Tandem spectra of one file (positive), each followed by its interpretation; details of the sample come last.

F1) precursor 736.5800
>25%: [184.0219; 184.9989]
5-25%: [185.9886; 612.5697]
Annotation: Best ion formula, uncertain: C40H83NO8P+. This scan alone may not settle the call. Retention 61.1 min.

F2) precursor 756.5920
>25%: [390.2454; 392.2733; 420.2751; 697.4768; 738.6078]
5-25%: [337.2769 [C24H35N+•]; 364.2381; 365.2699 [C22H37O4+]; 367.2997 [C26H39O+]; 393.3351 [C25H45O3+]; 418.2860; 573.4901 [C37H65O4+]; 615.6438]
<5%: [391.1745; 420.9496]
Annotation: Best ion formula, uncertain: C43H83NO7P+. This scan alone may not settle the call. Confidence 0.71. Retention 61.2 min.

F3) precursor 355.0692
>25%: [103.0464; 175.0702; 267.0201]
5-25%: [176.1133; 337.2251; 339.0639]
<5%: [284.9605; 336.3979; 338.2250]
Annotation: Likely siloxane background ion. This scan alone may not settle the call. Confidence 0.93. Retention 61.1 min.

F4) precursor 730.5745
>25%: [364.2546; 392.2808 [C23H38NO4+]]
5-25%: [339.2770; 367.3098; 712.6299]
<5%: [392.9800]
Annotation: Composition C41H81NO7P+; not identified further. Likely class: Glycerophospholipids. This scan alone may not settle the call. Confidence 0.94. Retention 60.8 min.

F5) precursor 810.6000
>25%: [750.7314; 751.5623 [C44H80O7P+ loss of C2H5NO]]
5-25%: [183.9979; 627.5970]
<5%: [752.3455]
Annotation: Best ion formula, uncertain: C46H85NO8P+. Confidence 0.83. Retention 61.4 min.

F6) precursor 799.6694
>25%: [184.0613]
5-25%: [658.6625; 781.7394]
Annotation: Best ion formula, uncertain: C46H92N2O6P+. This scan alone may not settle the call. Retention 61.2 min.

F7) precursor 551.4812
>25%: [267.2107 [C20H27+]]
5-25%: [123.1169 [C9H15+]; 171.1168 [C13H15+]; 183.1168 [C14H15+]; 185.1324 [C14H17+]; 197.1323 [C15H17+]; 211.1479 [C16H19+]]
<5%: [95.0857 [C7H11+]; 109.1013 [C8H13+]; 119.0856; 145.1012; 157.1013; 159.1169; 169.1011 [C13H13+]; 173.1325; 225.1635; 495.2660]
Annotation: Best ion formula, uncertain: C38H63O2+. Confidence 0.55. Retention 61.0 min.
Structure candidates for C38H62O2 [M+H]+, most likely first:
- CCCCCCCCCCCCCCCCCC(=O)OCC=C(C)C=CC=C(C)C=CC1=C(C)C=CCC1(C)C (in silico) 18%
- other 82%

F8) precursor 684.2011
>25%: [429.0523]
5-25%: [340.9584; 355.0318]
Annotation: Likely siloxane background ion. This scan alone may not settle the call. Confidence 0.93. Retention 60.9 min.

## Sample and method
Organism: Mus musculus
Mass spectrometer: LTQ Orbitrap Velos
Material: lung
Time: 7 days
Method: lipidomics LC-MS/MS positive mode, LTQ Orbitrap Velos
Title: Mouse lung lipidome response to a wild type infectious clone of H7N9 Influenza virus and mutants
Tags: omics, lipidomics, H7N9
Accession: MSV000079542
